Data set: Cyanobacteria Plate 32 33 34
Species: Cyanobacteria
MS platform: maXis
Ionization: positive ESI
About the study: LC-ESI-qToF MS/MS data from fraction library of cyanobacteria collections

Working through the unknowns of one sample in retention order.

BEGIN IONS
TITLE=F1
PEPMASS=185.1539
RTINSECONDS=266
91.0545 32
93.0704 57 C7H9+
97.0639 110 C6H9O+
97.1004 47 C7H13+
105.0713 33
107.0845 125 C8H11+
108.0888 57
109.1016 72 C8H13+
111.0799 187 C7H11O+
121.1012 103 C9H13+
123.1174 61 C9H15+
125.0961 95 C8H13O+
125.1324 65 C9H17+
149.1324 999 C11H17+
150.1362 112
167.1436 594 C11H19O+
168.1465 86
185.1536 55 C11H21O2+ precursor
END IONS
Likely delta-Undecalactone, CCCCCCC1CCCC(=O)O1 or a close isomer (C11H20O2, [M+H]+). Confidence 0.90.
Possible structures for C11H20O2 [M+H]+ (probability): delta-Undecalactone, CCCCCCC1CCCC(=O)O1 0.39; CCCCCCC1(C)CCC(=O)O1 0.07; other 0.54

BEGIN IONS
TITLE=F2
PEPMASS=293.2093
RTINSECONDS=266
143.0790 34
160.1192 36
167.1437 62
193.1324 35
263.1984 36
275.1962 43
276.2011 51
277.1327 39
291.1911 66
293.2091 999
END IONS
Best ion formula, uncertain: C18H29O3+. This scan alone may not settle the call.

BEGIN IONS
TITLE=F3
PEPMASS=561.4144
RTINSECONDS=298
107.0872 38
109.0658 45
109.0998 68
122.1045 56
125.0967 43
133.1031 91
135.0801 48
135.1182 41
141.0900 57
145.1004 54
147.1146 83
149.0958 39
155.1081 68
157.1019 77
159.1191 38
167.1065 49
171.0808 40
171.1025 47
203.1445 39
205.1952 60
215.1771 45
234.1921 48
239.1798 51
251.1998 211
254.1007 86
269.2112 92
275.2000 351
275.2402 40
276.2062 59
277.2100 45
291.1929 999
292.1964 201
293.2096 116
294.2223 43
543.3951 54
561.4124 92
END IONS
Best ion formula, uncertain: C34H57O6+. This scan alone may not settle the call.

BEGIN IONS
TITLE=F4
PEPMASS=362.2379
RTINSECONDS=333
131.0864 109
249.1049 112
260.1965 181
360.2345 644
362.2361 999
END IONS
Best ion formula, uncertain: C20H34NaO4+. The selected precursor is its M+1 isotope peak.

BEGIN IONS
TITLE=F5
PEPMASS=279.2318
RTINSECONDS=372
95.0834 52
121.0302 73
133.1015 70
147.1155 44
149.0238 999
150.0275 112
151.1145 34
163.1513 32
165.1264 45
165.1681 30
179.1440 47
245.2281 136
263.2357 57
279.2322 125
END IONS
Best ion formula, uncertain: C18H31O2+. This scan alone may not settle the call. Much of the strong signal is not assigned to this ion.

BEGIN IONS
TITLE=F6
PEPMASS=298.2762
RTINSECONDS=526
239.2375 513 C16H31O+
257.2477 999 C16H33O2+
258.2492 177
275.2557 177
276.2606 54
END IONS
Best ion formula, uncertain: C18H36NO2+. This scan alone may not settle the call. Confidence 0.85.
